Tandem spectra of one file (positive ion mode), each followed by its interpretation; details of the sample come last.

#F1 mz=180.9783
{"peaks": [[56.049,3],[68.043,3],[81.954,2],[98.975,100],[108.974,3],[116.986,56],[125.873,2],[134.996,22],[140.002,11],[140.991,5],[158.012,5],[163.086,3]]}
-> Likely inorganic or metal-containing ion. Retention time: 3.5 min.

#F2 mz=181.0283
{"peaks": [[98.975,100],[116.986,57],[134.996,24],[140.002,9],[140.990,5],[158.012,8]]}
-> Probably not a sample metabolite as such: calcium adduct ion, CaC6H9N2O2+. Retention time: 3.5 min.

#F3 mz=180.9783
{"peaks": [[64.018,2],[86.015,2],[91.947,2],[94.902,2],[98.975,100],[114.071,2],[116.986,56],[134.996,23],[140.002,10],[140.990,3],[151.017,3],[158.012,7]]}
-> Likely inorganic or metal-containing ion. Retention time: 3.6 min.

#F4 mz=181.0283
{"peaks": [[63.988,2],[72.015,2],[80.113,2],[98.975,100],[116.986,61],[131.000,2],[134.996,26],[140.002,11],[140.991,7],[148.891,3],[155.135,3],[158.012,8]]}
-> Probably not a sample metabolite as such: calcium adduct ion, CaC6H9N2O2+. Retention time: 3.6 min.

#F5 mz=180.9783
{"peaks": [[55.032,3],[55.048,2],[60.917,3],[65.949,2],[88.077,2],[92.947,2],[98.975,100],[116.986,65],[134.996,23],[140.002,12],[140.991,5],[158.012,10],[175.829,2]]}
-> Likely inorganic or metal-containing ion. Retention time: 3.7 min.

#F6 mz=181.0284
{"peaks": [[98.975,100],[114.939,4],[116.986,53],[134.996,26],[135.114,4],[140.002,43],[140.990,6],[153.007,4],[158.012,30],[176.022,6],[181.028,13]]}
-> Probably not a sample metabolite as such: calcium adduct ion, CaC6H9N2O2+. Retention time: 3.7 min.

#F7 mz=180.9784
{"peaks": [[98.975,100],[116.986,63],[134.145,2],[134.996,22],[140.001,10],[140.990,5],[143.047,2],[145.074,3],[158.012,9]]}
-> Likely inorganic or metal-containing ion. Retention time: 3.8 min.

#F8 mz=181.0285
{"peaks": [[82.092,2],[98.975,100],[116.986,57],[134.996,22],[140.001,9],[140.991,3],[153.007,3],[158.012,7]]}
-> Probably not a sample metabolite as such: calcium adduct ion, CaC6H9N2O2+. Retention time: 3.9 min.

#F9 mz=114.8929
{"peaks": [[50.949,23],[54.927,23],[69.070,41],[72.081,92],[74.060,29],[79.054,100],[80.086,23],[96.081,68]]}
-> Unknown. Retention time: 3.9 min.

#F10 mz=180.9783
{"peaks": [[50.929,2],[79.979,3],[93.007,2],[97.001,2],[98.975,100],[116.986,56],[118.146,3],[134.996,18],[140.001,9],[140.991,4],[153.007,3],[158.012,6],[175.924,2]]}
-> Likely inorganic or metal-containing ion. Retention time: 3.9 min.

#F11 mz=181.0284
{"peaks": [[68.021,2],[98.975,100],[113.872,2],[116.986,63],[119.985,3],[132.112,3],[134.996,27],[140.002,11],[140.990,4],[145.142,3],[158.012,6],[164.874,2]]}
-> Probably not a sample metabolite as such: calcium adduct ion, CaC6H9N2O2+. Retention time: 4.0 min.

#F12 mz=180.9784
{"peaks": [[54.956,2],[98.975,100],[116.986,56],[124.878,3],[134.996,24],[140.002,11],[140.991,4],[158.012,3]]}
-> Likely inorganic or metal-containing ion. Retention time: 4.0 min.

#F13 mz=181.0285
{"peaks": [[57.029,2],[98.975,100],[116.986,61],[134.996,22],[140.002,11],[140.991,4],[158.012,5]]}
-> Probably not a sample metabolite as such: calcium adduct ion, CaC6H9N2O2+. Retention time: 4.1 min.

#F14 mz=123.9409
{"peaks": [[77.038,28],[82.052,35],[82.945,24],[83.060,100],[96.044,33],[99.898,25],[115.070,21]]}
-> Not annotated. Retention time: 4.1 min.

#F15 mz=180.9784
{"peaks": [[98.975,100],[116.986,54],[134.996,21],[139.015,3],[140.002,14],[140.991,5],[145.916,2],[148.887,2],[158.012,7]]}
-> Likely inorganic or metal-containing ion. Retention time: 4.1 min.

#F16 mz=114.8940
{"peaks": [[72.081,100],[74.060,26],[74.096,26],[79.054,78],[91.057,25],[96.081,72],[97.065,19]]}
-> No annotation. Retention time: 4.2 min.

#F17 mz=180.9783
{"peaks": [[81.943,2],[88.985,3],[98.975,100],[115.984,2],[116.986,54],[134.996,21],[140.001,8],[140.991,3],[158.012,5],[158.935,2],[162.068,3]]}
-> Likely inorganic or metal-containing ion. Retention time: 4.2 min.

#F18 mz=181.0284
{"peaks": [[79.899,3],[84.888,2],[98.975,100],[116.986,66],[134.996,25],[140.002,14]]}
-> Probably not a sample metabolite as such: calcium adduct ion, CaC6H9N2O2+. Retention time: 4.2 min.

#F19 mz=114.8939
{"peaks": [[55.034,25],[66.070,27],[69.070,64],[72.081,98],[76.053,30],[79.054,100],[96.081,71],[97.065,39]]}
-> Not annotated. Retention time: 4.2 min.

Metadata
Acquired on: Thermo Fusion
Run details: material: metabolite standards; method: positive ion mode; run type: standard
Study: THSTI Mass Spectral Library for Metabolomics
